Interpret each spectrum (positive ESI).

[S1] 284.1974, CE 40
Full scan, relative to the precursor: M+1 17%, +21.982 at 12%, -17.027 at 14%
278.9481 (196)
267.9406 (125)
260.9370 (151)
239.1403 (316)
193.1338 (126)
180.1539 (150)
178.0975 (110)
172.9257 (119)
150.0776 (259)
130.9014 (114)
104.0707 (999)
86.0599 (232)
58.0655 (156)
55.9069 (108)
Precursor loses C2H7N to 239.1403, C3H9NO2 to 193.1338. Fragments with one fitting formula: 104.0707 C4H10NO2+, 86.0599 C4H8NO+, 58.0655 C3H8N+. Formula candidates: C14H26N3O3+, score 0.47. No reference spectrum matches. RT 8.2 min.

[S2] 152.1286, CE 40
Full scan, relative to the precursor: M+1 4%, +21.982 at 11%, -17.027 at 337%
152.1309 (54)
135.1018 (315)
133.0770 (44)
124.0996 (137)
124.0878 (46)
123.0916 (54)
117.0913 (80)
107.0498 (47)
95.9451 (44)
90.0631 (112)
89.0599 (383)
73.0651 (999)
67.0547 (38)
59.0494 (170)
Tentatively 2-(2-Ethoxyethoxy)ethanol, CCOCCOCCO or a related isomer (C6H14O3, [M+NH4]+). Likely class: Organooxygen compounds. (p = 0.52). RT 8.2 min.
Peak formulas, by exact mass: 59.0494 C3H7O+ (C3H11NO2 lost); 73.0651 C4H9O+ (C2H9NO2 lost); 89.0599 C4H9O2+ (C2H9NO lost); 117.0913 C6H13O2+ (H2O + NH3 lost); 135.1018 C6H15O3+ (NH3 lost)
Ranked candidates for C6H14O3 [M+NH4]+: 2-(2-Ethoxyethoxy)ethanol, CCOCCOCCO 0.47; not listed 0.53

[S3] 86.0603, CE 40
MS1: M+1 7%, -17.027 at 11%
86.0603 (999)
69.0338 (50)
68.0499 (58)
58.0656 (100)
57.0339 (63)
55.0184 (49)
The ion is C4H8NO+. A better scan would help confirm this. (p = 0.90). RT 8.2 min.
Peak formulas, by exact mass: 55.0184 C3H3O+ (CH5N lost); 57.0339 C3H5O+ (CH3N lost); 58.0656 C3H8N+ (CO lost); 68.0499 C4H6N+ (H2O lost); 69.0338 C4H5O+ (NH3 lost); 86.0603 precursor

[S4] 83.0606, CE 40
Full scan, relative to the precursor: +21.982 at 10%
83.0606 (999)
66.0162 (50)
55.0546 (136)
The ion is C4H7N2+. A better scan would help confirm this. RT 8.2 min.

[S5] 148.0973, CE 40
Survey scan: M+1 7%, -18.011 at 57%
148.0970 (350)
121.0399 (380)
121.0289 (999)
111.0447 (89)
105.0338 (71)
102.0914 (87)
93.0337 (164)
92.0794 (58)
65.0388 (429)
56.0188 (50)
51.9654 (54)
The ion is C6H14NO3+. Much of the strong signal is not assigned to this ion. RT 8.2 min.

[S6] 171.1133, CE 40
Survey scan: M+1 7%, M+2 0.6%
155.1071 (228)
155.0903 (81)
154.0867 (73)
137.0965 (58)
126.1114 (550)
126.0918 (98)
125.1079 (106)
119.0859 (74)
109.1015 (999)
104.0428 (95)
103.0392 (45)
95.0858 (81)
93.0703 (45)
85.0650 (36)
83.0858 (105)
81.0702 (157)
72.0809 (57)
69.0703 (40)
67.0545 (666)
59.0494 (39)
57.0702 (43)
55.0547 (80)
The ion is C8H15N2O2+. RT 8.2 min.

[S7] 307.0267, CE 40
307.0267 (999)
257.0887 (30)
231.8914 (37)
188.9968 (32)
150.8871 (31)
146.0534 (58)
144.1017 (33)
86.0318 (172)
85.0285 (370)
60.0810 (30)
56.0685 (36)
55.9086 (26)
Fragments with one fitting formula: 85.0285 C4H5O2+, 60.0810 C3H10N+. Often a marker: 85.0285 (the acylcarnitine marker); isomers are possible. No confident formula. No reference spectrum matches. RT 8.2 min.

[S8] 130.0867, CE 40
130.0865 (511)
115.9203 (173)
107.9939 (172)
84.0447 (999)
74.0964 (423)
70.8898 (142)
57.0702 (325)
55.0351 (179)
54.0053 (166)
Ion C6H12NO2+, likely [M+H]+ of C6H11NO2; structure open. (p = 0.82) The spectrum may be mixed. RT 8.2 min.
Peak formulas, by exact mass: 57.0702 C4H9+ (C2H3NO2 lost); 74.0964 C4H12N+ (C2O2 lost); 84.0447 C4H6NO+ (C2H6O lost); 130.0865 precursor

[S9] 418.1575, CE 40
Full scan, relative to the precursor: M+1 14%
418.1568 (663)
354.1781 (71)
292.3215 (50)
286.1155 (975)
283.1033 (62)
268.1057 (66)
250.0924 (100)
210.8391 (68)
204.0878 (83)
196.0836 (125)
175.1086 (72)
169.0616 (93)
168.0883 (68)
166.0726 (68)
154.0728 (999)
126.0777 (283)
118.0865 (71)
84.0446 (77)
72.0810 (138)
Ion C15H24N5O9+, likely [M+H]+ of C15H23N5O9; structure open. (p = 0.77). RT 8.2 min.
Peak formulas, by exact mass: 72.0810 C4H10N+; 84.0446 C4H6NO+; 118.0865 C5H12NO2+; 154.0728 C5H8N5O+; 166.0726 C6H8N5O+; 168.0883 C6H10N5O+; 169.0616 C7H9N2O3+; 175.1086 C7H15N2O3+; 196.0836 C7H10N5O2+; 250.0924 C9H16NO7+; 283.1033 C10H19O9+; 286.1155 C10H16N5O5+; 418.1568 precursor

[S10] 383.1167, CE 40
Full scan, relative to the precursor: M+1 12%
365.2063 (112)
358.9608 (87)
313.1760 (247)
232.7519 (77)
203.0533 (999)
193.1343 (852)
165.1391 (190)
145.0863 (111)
Ion formula probably C12H24NaO12+. A better scan would help confirm this. Much of the strong signal is not assigned to this ion. RT 8.2 min.

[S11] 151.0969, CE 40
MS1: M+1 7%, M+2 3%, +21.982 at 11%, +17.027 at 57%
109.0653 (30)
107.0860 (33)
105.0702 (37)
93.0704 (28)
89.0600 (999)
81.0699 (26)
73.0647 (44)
Tentatively Triethylene glycol, OCCOCCOCCO or a related isomer (C6H14O4, [M+H]+). (p = 0.52). RT 8.3 min.
Peak formulas, by exact mass: 73.0647 C4H9O+ (C2H6O3 lost); 89.0600 C4H9O2+ (C2H6O2 lost)
Ranked candidates for C6H14O4 [M+H]+: Triethylene glycol, OCCOCCOCCO 0.46; not listed 0.54

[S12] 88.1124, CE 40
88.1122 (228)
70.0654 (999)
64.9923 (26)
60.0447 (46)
Ion formula probably C5H14N+. The spectrum may be mixed. RT 8.3 min.

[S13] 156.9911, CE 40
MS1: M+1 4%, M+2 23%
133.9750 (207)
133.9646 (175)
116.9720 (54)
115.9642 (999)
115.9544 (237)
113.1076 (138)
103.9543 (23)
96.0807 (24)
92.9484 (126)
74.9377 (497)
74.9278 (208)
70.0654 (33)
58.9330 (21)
Likely inorganic or metal-containing ion. (p = 0.80). RT 8.3 min.

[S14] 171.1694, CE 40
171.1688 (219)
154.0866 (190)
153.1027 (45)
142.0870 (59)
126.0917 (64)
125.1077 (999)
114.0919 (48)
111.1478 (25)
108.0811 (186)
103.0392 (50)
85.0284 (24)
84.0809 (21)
No confident formula. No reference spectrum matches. The spectrum may be mixed. RT 8.3 min.

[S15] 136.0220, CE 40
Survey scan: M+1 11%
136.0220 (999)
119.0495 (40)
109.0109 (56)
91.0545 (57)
Ion formula probably C7H6NS+. RT 8.3 min.

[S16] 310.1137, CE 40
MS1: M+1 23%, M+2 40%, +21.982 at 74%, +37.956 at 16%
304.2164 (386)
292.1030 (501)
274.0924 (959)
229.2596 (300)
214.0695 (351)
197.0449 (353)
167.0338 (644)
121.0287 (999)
Likely N-acetylneuraminate, CC(=O)NC1C(O)CC(O)(C(=O)O)OC1C(O)C(O)CO (C11H19NO9, [M+H]+). (p = 0.79). RT 8.3 min.
Peak formulas, by exact mass: 121.0287 C7H5O2+; 167.0338 C8H7O4+; 197.0449 C9H9O5+; 274.0924 C11H16NO7+ (2 H2O lost); 292.1030 C11H18NO8+ (H2O lost)
Ranked candidates for C11H19NO9 [M+H]+: N-acetylneuraminate, CC(=O)NC1C(O)CC(O)(C(=O)O)OC1C(O)C(O)CO 0.79; Aceneuramic acid, CC(=O)NC(C(O)CC(=O)C(=O)O)C(O)C(O)C(O)CO 0.05; CC(=O)NC1C(O)CC2(OC1C(O)C(O)CO)OC2(O)O 0.05; not listed 0.11

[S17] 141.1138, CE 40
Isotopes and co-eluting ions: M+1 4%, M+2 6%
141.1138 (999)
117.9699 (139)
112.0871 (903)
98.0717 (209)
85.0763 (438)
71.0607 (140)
[M+H]+ of C6H12N4; best candidate, uncertain: Methenamine, C1N2CN3CN1CN(C2)C3. (p = 0.69). RT 8.3 min.
Peak formulas, by exact mass: 71.0607 C3H7N2+ (C3H6N2 lost); 85.0763 C4H9N2+ (C2H4N2 lost); 98.0717 C4H8N3+ (C2H5N lost); 112.0871 C5H10N3+ (CH3N lost); 141.1138 precursor
Ranked candidates for C6H12N4 [M+H]+: Methenamine, C1N2CN3CN1CN(C2)C3 0.69; 1,3,5,7-tetrazatricyclo[5.1.1.13,5]decane, C1N2CN1CN1CN(C1)C2 0.07; 2-imidazolidin-2-ylideneimidazolidine, C1CNC(=C2NCCN2)N1 0.03; not listed 0.21

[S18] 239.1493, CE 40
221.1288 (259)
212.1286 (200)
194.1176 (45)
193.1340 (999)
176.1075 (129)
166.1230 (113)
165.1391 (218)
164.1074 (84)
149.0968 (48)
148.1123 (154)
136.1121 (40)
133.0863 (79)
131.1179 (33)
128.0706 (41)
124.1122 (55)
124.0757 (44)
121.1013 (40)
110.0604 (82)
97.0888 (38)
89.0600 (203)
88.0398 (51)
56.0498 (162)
Fragments with one fitting formula: 166.1230 C10H16NO+, 165.1391 C10H17N2+, 164.1074 C10H14NO+, 133.0863 C6H13O3+, 124.1122 C8H14N+, 110.0604 C6H8NO+, 89.0600 C4H9O2+, 88.0398 C3H6NO2+, 56.0498 C3H6N+. Often a marker: 89.0600 (polyethylene glycol unit); isomers are possible. No confident formula. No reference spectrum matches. The spectrum may be mixed. RT 8.3 min.

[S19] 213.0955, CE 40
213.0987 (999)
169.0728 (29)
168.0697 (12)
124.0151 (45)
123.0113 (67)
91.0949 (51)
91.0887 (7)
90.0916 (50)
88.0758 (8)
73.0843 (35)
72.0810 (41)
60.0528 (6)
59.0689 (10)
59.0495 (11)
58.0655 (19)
Fragments with one fitting formula: 90.0916 C4H12NO+, 88.0758 C4H10NO+, 59.0495 C3H7O+, 58.0655 C3H8N+. No confident formula. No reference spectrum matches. The spectrum may be mixed. RT 8.3 min.

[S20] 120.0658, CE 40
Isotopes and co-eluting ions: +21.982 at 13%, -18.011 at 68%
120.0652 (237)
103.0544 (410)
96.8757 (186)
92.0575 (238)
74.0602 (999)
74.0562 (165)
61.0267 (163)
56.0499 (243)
Ion C4H10NO3+, likely [M+H]+ of C4H9NO3; structure open. (p = 0.87). RT 8.3 min.
Peak formulas, by exact mass: 56.0499 C3H6N+ (CH2O2 + H2O lost); 74.0602 C3H8NO+ (CH2O2 lost); 120.0652 precursor
Ranked candidates for C4H9NO3 [M+H]+: N-Methylserine, CNC(CO)C(=O)O 0.16; threonine, CC(O)C(N)C(=O)O 0.09; not listed 0.75

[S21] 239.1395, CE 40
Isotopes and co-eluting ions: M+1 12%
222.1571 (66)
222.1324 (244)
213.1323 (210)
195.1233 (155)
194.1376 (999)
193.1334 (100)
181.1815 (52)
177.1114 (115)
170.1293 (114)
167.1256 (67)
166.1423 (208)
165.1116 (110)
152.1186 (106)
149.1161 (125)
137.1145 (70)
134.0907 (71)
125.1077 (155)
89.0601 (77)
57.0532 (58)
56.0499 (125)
Ion formula probably C12H19N2O3+. The call may need more than this one scan. Much of the strong signal is not assigned to this ion. RT 8.3 min.

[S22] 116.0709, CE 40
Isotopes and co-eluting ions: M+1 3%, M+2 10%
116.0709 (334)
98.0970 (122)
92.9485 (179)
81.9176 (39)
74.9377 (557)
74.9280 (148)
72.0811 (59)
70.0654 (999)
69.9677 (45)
Likely Proline, O=C(O)C1CCCN1 or a close isomer (C5H9NO2, [M+H]+). RT 8.3 min.

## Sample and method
Acquired on: Thermo Q Exactive HF-X Orbitrap
Run type: pooled QC
Method: positive ion data-dependent MS/MS
Sample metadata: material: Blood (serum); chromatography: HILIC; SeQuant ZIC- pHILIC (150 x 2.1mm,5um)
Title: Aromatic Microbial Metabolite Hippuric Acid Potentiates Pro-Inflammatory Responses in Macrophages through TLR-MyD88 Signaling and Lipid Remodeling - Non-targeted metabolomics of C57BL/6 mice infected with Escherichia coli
